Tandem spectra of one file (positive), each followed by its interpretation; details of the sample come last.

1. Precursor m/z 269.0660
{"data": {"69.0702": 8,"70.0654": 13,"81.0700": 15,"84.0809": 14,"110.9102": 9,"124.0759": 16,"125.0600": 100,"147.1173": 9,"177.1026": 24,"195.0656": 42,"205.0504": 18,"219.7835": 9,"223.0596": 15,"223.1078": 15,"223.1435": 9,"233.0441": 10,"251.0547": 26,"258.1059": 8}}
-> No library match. Formula: undetermined. Losses from the precursor: H2O to 251.0547, CH2O2 + H2O to 205.0504, C2H2O3 to 195.0656. Low-mass fragments fit 125.0600 C7H9O2+, 81.0700 C6H9+, 69.0702 C5H9+. Observed at 131 s.

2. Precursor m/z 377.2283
{"data": {"70.0654": [56, "C4H8N+"],"72.0810": [14, "C4H10N+"],"84.0809": [20, "C5H10N+"],"86.0965": [51, "C5H12N+"],"114.0917": [23, "C6H12NO+"],"130.0502": [22, "C5H8NO3+"],"136.0761": [20, "C8H10NO+"],"147.0766": [40, "C5H11N2O3+"],"164.1071": [27, "C10H14NO+"],"166.1226": [15, "C10H16NO+"],"186.0917": [12, "C12H12NO+ (loss of C5H21NO6)"],"200.1287": [26, "C10H18NO3+ (loss of C7H15NO4)"],"215.1390": [25, "C10H19N2O3+ (loss of C7H14O4)"],"259.1655": [19, "C12H23N2O4+ (loss of C5H10O3)"],"277.1914": [10, "C16H25N2O2+ (loss of CH8O5)"],"323.1966": [100, "C17H27N2O4+ (loss of 3 H2O)"],"324.2005": 18,"341.2045": 10}}
-> Best ion formula, uncertain: C17H33N2O7+. A better scan would help confirm this. Observed at 133 s.

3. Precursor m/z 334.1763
{"data": {"70.0654": [100, "C4H8N+"],"72.0810": [13, "C4H10N+"],"77.0099": 5,"84.0809": [16, "C5H10N+"],"86.0965": [23, "C5H12N+"],"90.9766": 10,"116.0708": [14, "C5H10NO2+"],"120.0808": [24, "C8H10N+"],"130.0868": [10, "C6H12NO2+"],"141.1026": [40, "C7H13N2O+ (loss of C10H11NO3)"],"150.0664": [7, "C7H8N3O+ (loss of C10H16O3)"],"169.0973": [28, "C8H13N2O2+ (loss of C9H11NO2)"],"187.1082": [12, "C8H15N2O3+ (loss of C9H9NO)"],"202.0981": [13, "C11H12N3O+ (loss of C6H12O3)"],"263.1390": [52, "C14H19N2O3+ (loss of C3H5NO)"],"264.1428": 12,"265.1301": 7,"334.1763": [16, "C17H24N3O4+ (precursor)"]}}
-> Tentatively Ala-Phe-Pro, CC(N)C(=O)NC(Cc1ccccc1)C(=O)N1CCCC1C(=O)O or a related isomer (C17H23N3O4, [M+H]+). Observed at 135 s.
Possible structures for C17H23N3O4 [M+H]+ (probability): Ala-Phe-Pro, CC(N)C(=O)NC(Cc1ccccc1)C(=O)N1CCCC1C(=O)O (0.25) | Ala-Pro-Phe, CC(N)C(=O)N1CCCC1C(=O)NC(Cc1ccccc1)C(=O)O (0.22) | something else (0.53)

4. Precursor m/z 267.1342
{"data": {"82.0653": [16, "C5H8N+ (loss of C8H11NO4)"],"84.0811": [9, "C5H10N+ (loss of C8H9NO4)"],"86.0967": [5, "C5H12N+ (loss of C8H7NO4)"],"120.0811": [6, "C8H10N+ (loss of C5H9NO4)"],"131.0497": [4, "C9H7O+ (loss of C4H12N2O3)"],"146.0967": [20, "C10H12N+ (loss of C3H7NO4)"],"147.1002": 6,"148.0758": [11, "C9H10NO+ (loss of C4H9NO3)"],"148.1124": [100, "C10H14N+ (loss of C3H5NO4)"],"149.1159": 8,"163.1229": [19, "C10H15N2+ (loss of C3H4O4)"],"164.1267": 5,"174.0919": [6, "C11H12NO+ (loss of C2H7NO3)"],"191.1184": [13, "C11H15N2O+ (loss of C2H4O3)"],"192.1022": [29, "C11H14NO2+ (loss of C2H5NO2)"],"205.1342": [7, "C12H17N2O+ (loss of CH2O3)"],"235.1081": [7, "C12H15N2O3+ (loss of CH4O)"],"251.1397": 5}}
-> Best ion formula, uncertain: C13H19N2O4+. Observed at 135 s.

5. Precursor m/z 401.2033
{"data": {"70.0655": [21, "C4H8N+"],"72.0811": [22, "C4H10N+"],"84.0445": [8, "C4H6NO+"],"84.0810": [6, "C5H10N+"],"86.0965": [100, "C5H12N+"],"91.8886": 9,"120.0811": [6, "C8H10N+"],"124.1023": 6,"129.1027": [8, "C6H13N2O+"],"132.1022": [63, "C6H14NO2+"],"133.1054": 5,"150.0548": [7, "C8H8NO2+"],"151.0393": [6, "C8H7O3+"],"175.1078": [5, "C7H15N2O3+"],"178.0506": [14, "C9H8NO3+"],"182.0450": [6, "C8H8NO4+"],"203.1395": [17, "C9H19N2O3+ (loss of C8H10N2O4)"],"284.2708": 5}}
-> Best ion formula, uncertain: C17H29N4O7+. Observed at 136 s.

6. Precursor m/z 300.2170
{"data": {"70.0655": [6, "C4H8N+"],"72.0811": 4,"81.0700": [9, "C6H9+"],"84.0808": [4, "C5H10N+"],"86.0965": [100, "C5H12N+"],"87.0999": 8,"89.0597": 5,"91.0542": 3,"95.0854": 3,"116.0706": 3,"119.0497": 3,"123.0442": [11, "C7H7O2+ (loss of C9H23NO2)"],"123.1170": [16, "C9H15+ (loss of C7H15NO4)"],"124.1204": 4,"136.0760": [38, "C8H10NO+ (loss of C8H20O3)"],"137.0796": 5,"283.1081": 6,"300.2170": [43, "C16H30NO4+ (precursor)"]}}
-> Ion C16H30NO4+, likely [M+H]+ of C16H29NO4; structure open. Observed at 138 s.
Possible structures for C16H29NO4 [M+H]+ (probability): CCN1C(C)(C)CC(OC(=O)CCCC(=O)O)CC1(C)C (in silico) (0.11) | CCN1C(C)(C)CC(OC(=O)CCC(=O)OC)CC1(C)C (0.04) | CN1C(C)(C)CC(OC(=O)CCCCC(=O)O)CC1(C)C (0.04) | something else (0.81)

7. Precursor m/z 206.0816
{"data": {"84.9597": 7,"143.9969": 3,"147.0808": 2,"159.0441": [21, "C10H7O2+ (loss of CH5NO)"],"160.0473": 10,"161.0961": 3,"162.0550": [47, "C9H8NO2+ (loss of C2H4O)"],"164.0706": [100, "C9H10NO2+ (loss of C2H2O)"],"165.0740": 10,"179.1179": 2,"184.9698": 5,"190.0504": [4, "C10H8NO3+ (loss of CH4)"],"206.0821": [3, "C11H12NO3+ (precursor)"]}}
-> Best ion formula, uncertain: C11H12NO3+. This ion alone may not settle the call. Observed at 140 s.

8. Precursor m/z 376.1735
{"data": {"70.0654": [20, "C4H8N+"],"72.0811": [9, "C4H10N+"],"84.0810": [7, "C5H10N+"],"86.0965": [18, "C5H12N+"],"120.0811": [5, "C8H10N+"],"130.0656": [5, "C9H8N+"],"159.0919": 4,"164.1072": [12, "C10H14NO+"],"166.1228": [4, "C10H16NO+"],"177.2240": 4,"185.0927": 7,"200.1288": [11, "C10H18NO3+ (loss of C8H9NaO3)"],"210.1127": [6, "C11H16NO3+ (loss of C7H11NaO3)"],"213.1596": 4,"240.1684": 4,"323.1967": 32,"359.2188": 4,"376.1725": [100, "C18H27NNaO6+ (precursor)"]}}
-> Ion C18H27NNaO6+, likely [M+Na]+ of C18H27NO6; structure open. Likely class: Phenols. This ion alone may not settle the call. Observed at 140 s.

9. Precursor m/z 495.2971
{"data": {"56.0500": [8, "C3H6N+"],"72.0811": [9, "C4H10N+"],"84.0809": [30, "C5H10N+"],"86.0966": [8, "C5H12N+"],"91.8886": 5,"98.0965": [13, "C6H12N+"],"100.0758": [35, "C5H10NO+"],"112.1122": [33, "C7H14N+"],"129.1386": [8, "C7H17N2+"],"136.0762": [5, "C8H10NO+"],"155.1179": [20, "C8H15N2O+"],"225.0911": [10, "C15H13O2+"],"253.0870": [5, "C16H13O3+"],"271.0966": [13, "C16H15O4+"],"452.2551": [8, "C26H34N3O4+ (loss of C2H5N)"],"466.2710": [13, "C27H36N3O4+ (loss of CH3N)"],"467.2749": 7,"495.2964": [100, "C28H39N4O4+ (precursor)"]}}
-> Ion C28H39N4O4+, likely [M+H]+ of C28H38N4O4; structure open. Observed at 142 s.
Possible structures for C28H38N4O4 [M+H]+ (probability): O=C1CC2NCCCNCCCCN(CCCN1)C(=O)CCc1ccc(O)c(c1)Oc1ccc2cc1 (in silico) (0.13) | O=C1CC(c2ccc(O)cc2)NCCCNCCCCN(C(=O)C=Cc2ccc(O)cc2)CCCN1 (0.03) | something else (0.84)

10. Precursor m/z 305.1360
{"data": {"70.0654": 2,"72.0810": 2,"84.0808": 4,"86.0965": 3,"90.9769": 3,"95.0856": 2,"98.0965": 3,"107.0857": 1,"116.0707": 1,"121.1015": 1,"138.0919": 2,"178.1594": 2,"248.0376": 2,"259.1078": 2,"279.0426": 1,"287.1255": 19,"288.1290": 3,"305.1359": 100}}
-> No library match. Formula: undetermined. Losses from the precursor: H2O to 287.1255. Low-mass fragments fit 138.0919 C8H12NO+, 121.1015 C9H13+, 116.0707 C5H10NO2+, 107.0857 C8H11+, 98.0965 C6H12N+, 95.0856 C7H11+, 86.0965 C5H12N+, 84.0808 C5H10N+, 72.0810 C4H10N+, 70.0654 C4H8N+. Possible markers: 86.0965 (leucine or isoleucine immonium), 84.0808 (lysine or pipecolate immonium). Observed at 145 s.

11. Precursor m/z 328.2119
{"data": {"55.0547": 4,"70.0654": [8, "C4H8N+"],"72.0811": [100, "C4H10N+"],"84.0809": [6, "C5H10N+"],"86.0965": [14, "C5H12N+"],"120.0810": 3,"123.0443": 3,"132.1023": [6, "C6H14NO2+ (loss of C11H16O3)"],"136.0760": [45, "C8H10NO+ (loss of C9H20O4)"],"137.0795": 4,"166.0865": 3,"167.0927": 4,"171.1493": 79,"185.1653": 5,"199.1446": 26,"213.1600": 3,"215.1395": 2,"231.1704": 7}}
-> Best ion formula, uncertain: C17H30NO5+. This ion alone may not settle the call. Observed at 145 s.

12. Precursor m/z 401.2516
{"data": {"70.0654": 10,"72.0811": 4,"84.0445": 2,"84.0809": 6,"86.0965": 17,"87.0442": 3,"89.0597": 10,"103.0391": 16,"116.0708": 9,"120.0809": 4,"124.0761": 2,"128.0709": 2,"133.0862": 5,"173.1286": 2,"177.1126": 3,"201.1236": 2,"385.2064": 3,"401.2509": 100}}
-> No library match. Formula: undetermined. Low-mass fragments fit 173.1286 C8H17N2O2+, 133.0862 C6H13O3+, 128.0709 C6H10NO2+, 124.0761 C7H10NO+, 120.0809 C8H10N+, 116.0708 C5H10NO2+, 103.0391 C4H7O3+, 89.0597 C4H9O2+, 87.0442 C4H7O2+, 86.0965 C5H12N+, 84.0809 C5H10N+, 84.0445 C4H6NO+, 72.0811 C4H10N+, 70.0654 C4H8N+. Possible markers: 133.0862 (polyethylene glycol unit), 120.0809 (phenylalanine immonium), 89.0597 (polyethylene glycol unit). Observed at 147 s.

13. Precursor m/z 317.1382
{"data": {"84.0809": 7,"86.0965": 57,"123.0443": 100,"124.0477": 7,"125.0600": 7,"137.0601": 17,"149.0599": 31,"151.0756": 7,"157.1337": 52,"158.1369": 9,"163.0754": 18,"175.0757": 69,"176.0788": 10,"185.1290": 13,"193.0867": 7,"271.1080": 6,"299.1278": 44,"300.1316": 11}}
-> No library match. Tentative formulas, best first: C12H22N4O4P+ (89% of fragment height). Losses from the precursor: H2O to 299.1278. Low-mass fragments fit 157.1337 C8H17N2O+, 151.0756 C9H11O2+, 137.0601 C8H9O2+, 125.0600 C7H9O2+, 123.0443 C7H7O2+, 86.0965 C5H12N+, 84.0809 C5H10N+. Possible markers: 86.0965 (leucine or isoleucine immonium). Observed at 149 s.

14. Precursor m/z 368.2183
{"data": {"70.0655": [11, "C4H8N+"],"84.0809": 3,"86.0965": [4, "C5H12N+"],"91.8882": 3,"120.0810": [6, "C8H10N+"],"124.0760": [100, "C7H10NO+"],"125.0795": 9,"130.0653": [7, "C9H8N+"],"136.0762": [6, "C8H10NO+"],"137.0793": 3,"144.0811": [5, "C10H10N+"],"154.0864": 3,"159.0917": [13, "C10H11N2+"],"160.0951": 3,"164.0708": [4, "C9H10NO2+"],"213.1238": 3,"306.1339": 6,"323.1606": [9, "C16H23N2O5+ (loss of C2H7N)"]}}
-> Best ion formula, uncertain: C18H30N3O5+. This ion alone may not settle the call. Observed at 150 s.

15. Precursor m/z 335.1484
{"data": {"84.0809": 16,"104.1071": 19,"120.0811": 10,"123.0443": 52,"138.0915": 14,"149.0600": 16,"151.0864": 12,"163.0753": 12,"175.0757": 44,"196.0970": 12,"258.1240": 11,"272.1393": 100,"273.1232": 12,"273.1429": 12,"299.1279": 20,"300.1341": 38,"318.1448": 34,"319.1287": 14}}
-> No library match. Formula: undetermined. Losses from the precursor: 2 H2O to 299.1279. Low-mass fragments fit 151.0864 C8H11N2O+, 138.0915 C8H12NO+, 123.0443 C7H7O2+, 120.0811 C8H10N+, 104.1071 C5H14NO+, 84.0809 C5H10N+. Possible markers: 104.1071 (choline), 84.0809 (lysine or pipecolate immonium). Observed at 151 s.

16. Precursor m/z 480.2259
{"data": {"70.0655": [14, "C4H8N+"],"77.9926": 4,"86.0966": [20, "C5H12N+"],"101.0326": 4,"106.0854": 5,"110.0715": [40, "C5H8N3+"],"116.0708": [5, "C5H10NO2+"],"120.0810": [12, "C8H10N+"],"136.0758": [6, "C8H10NO+"],"317.2394": 6,"348.1662": 6,"349.2285": [5, "C23H29N2O+ (loss of C2H6KNO3)"],"359.8604": 6,"370.7566": 5,"373.7036": 6,"455.2166": 5,"471.7950": 5,"480.2259": [100, "C25H35KN3O4+ (precursor)"]}}
-> Ion C25H35KN3O4+, likely [M+K]+ of C25H35N3O4; structure open. Likely class: Phenols. This ion alone may not settle the call. Observed at 157 s.

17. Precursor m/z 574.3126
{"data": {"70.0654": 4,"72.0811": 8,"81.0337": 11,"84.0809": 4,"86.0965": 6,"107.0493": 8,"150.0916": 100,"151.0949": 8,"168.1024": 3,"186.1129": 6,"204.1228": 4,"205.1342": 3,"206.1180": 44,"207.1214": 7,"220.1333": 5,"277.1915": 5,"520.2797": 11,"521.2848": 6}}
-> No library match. Tentative formulas, best first: C30H44N3O8+ (97% of fragment height). Under C30H44N3O8+: fragment formulas: 521.2848 C27H41N2O8+, 520.2797 C30H38N3O5+, 277.1915 C16H25N2O2+, 220.1333 C13H18NO2+, 206.1180 C12H16NO2+, 186.1129 C9H16NO3+, 150.0916 C9H12NO+, 107.0493 C7H7O+, 86.0965 C5H12N+, 84.0809 C5H10N+, 81.0337 C5H5O+, 72.0811 C4H10N+. Observed at 158 s.

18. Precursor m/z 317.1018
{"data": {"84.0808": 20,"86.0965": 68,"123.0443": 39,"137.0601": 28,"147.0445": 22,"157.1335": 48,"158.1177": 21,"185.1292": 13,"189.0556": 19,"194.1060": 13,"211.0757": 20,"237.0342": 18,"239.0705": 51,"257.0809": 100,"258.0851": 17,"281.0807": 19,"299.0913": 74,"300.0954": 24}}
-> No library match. Formula: undetermined. Losses from the precursor: H2O to 299.0913, 2 H2O to 281.0807, C2H4O2 to 257.0809. Low-mass fragments fit 158.1177 C8H16NO2+, 157.1335 C8H17N2O+, 137.0601 C8H9O2+, 123.0443 C7H7O2+, 86.0965 C5H12N+, 84.0808 C5H10N+. Possible markers: 86.0965 (leucine or isoleucine immonium), 84.0808 (lysine or pipecolate immonium). Observed at 158 s.

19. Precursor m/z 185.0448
{"data": {"68.9975": [15, "C3HO2+ (loss of C5H8O3)"],"72.0811": 8,"84.9598": 35,"98.0966": 6,"105.9350": 8,"107.0857": 7,"109.0651": 20,"111.0079": [41, "C5H3O3+ (loss of C3H6O2)"],"114.9566": 8,"117.9799": 13,"123.0807": 8,"129.0185": [6, "C5H5O4+ (loss of C3H4O)"],"139.0030": 100,"140.0063": 8,"157.0133": [24, "C6H5O5+ (loss of C2H4)"],"162.0073": 7,"163.9404": 6,"167.1070": 6}}
-> Best ion formula, uncertain: C8H9O5+. Observed at 160 s.
Possible structures for C8H8O5 [M+H]+ (probability): ethyl 4,6-dioxopyran-2-carboxylate, CCOC(=O)C1=CC(=O)CC(=O)O1 (0.04) | ethyl (2E)-2-(4-hydroxy-5-oxofuran-2-ylidene)acetate, CCOC(=O)C=C1C=C(O)C(=O)O1 (0.04) | ethyl 2-(2,5-dioxofuran-3-yl)acetate, CCOC(=O)CC1=CC(=O)OC1=O (0.03) | something else (0.89)

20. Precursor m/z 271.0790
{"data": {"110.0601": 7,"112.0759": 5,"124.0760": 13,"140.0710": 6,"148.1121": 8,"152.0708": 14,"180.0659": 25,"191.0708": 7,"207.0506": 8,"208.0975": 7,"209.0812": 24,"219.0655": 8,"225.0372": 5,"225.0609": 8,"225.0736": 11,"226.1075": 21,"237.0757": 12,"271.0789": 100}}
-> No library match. Formula: undetermined. Losses from the precursor: CH2O2 to 225.0736, C2H6O to 225.0372. Low-mass fragments fit 152.0708 C8H10NO2+, 140.0710 C7H10NO2+, 124.0760 C7H10NO+, 112.0759 C6H10NO+, 110.0601 C6H8NO+. Observed at 161 s.

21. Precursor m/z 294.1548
{"data": {"59.0496": [20, "C3H7O+"],"62.9822": 8,"69.0337": [6, "C4H5O+"],"84.0809": [6, "C5H10N+"],"86.0601": [46, "C4H8NO+"],"86.0966": [8, "C5H12N+"],"90.9767": 12,"117.0914": [7, "C6H13O2+ (loss of C6H11NO5)"],"120.0809": [5, "C8H10N+ (loss of C4H14O7)"],"123.0443": [100, "C7H7O2+ (loss of C5H17NO5)"],"124.0761": [7, "C7H10NO+ (loss of C5H14O6)"],"136.0761": [7, "C8H10NO+ (loss of C4H14O6)"],"145.0654": [6, "C10H9O+ (loss of C2H15NO6)"],"147.0445": [9, "C9H7O2+ (loss of C3H17NO5)"],"149.0599": [19, "C9H9O2+ (loss of C3H15NO5)"],"163.0759": [6, "C10H11O2+ (loss of C2H13NO5)"],"173.0598": 6,"191.0707": [43, "C11H11O3+ (loss of CH13NO4)"]}}
-> Best ion formula, uncertain: C12H24NO7+. Observed at 165 s.

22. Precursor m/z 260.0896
{"data": {"70.0655": [5, "C4H8N+ (loss of C8H7NaO4)"],"86.0965": [10, "C5H12N+ (loss of C7H3NaO4)"],"93.0699": [5, "C7H9+ (loss of C5H6NNaO4)"],"97.0649": [5, "C6H9O+ (loss of C6H6NNaO3)"],"111.0802": [5, "C7H11O+ (loss of C5H4NNaO3)"],"116.0707": [7, "C5H10NO2+ (loss of C7H5NaO2)"],"119.0859": [5, "C9H11+ (loss of C3H4NNaO4)"],"120.0808": [5, "C8H10N+ (loss of C4H5NaO4)"],"121.1014": [9, "C9H13+ (loss of C3H2NNaO4)"],"161.0960": [5, "C11H13O+ (loss of CH2NNaO3)"],"163.1117": [5, "C11H15O+ (loss of CNNaO3)"],"165.0913": [7, "C10H13O2+ (loss of C2H2NNaO2)"],"179.1070": [10, "C11H15O2+ (loss of CNNaO2)"],"183.1027": [4, "C10H15O3+ (loss of C2NNaO)"],"207.1022": [5, "C12H15O3+ (loss of NNaO)"],"225.1120": 6,"241.1631": 12,"260.0895": [100, "C12H15NNaO4+ (precursor)"]}}
-> Ion C12H15NNaO4+, likely [M+Na]+ of C12H15NO4; structure open. This ion alone may not settle the call. Observed at 165 s.

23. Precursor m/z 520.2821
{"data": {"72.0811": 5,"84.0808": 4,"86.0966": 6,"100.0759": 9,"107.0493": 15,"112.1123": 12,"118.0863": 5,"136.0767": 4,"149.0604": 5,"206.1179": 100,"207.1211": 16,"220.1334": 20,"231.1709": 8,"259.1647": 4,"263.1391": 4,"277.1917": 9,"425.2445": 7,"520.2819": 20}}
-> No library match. Formula: undetermined. Low-mass fragments fit 112.1123 C7H14N+, 107.0493 C7H7O+, 100.0759 C5H10NO+, 86.0966 C5H12N+, 72.0811 C4H10N+. Observed at 169 s.

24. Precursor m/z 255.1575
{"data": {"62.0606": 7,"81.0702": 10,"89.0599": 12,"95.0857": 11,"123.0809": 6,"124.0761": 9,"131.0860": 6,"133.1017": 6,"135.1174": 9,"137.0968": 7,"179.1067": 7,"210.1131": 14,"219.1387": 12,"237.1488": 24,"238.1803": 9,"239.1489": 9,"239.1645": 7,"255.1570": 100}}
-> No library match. Formula: undetermined. Low-mass fragments fit 95.0857 C7H11+, 89.0599 C4H9O2+, 81.0702 C6H9+, 62.0606 C2H8NO+. Possible markers: 89.0599 (polyethylene glycol unit). Observed at 173 s.

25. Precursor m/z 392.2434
{"data": {"57.0704": [11, "C4H9+"],"69.0339": 2,"70.0654": 3,"71.0859": [13, "C5H11+"],"86.0965": 3,"87.0441": 2,"89.0598": 5,"120.0811": 2,"133.0861": 2,"149.0235": [88, "C8H5O3+"],"150.0269": 14,"167.0340": [8, "C8H7O4+"],"201.1236": 3,"392.2433": [100, "C22H34NO5+ (precursor)"]}}
-> Best ion formula, uncertain: C22H34NO5+. This ion alone may not settle the call. Observed at 173 s.
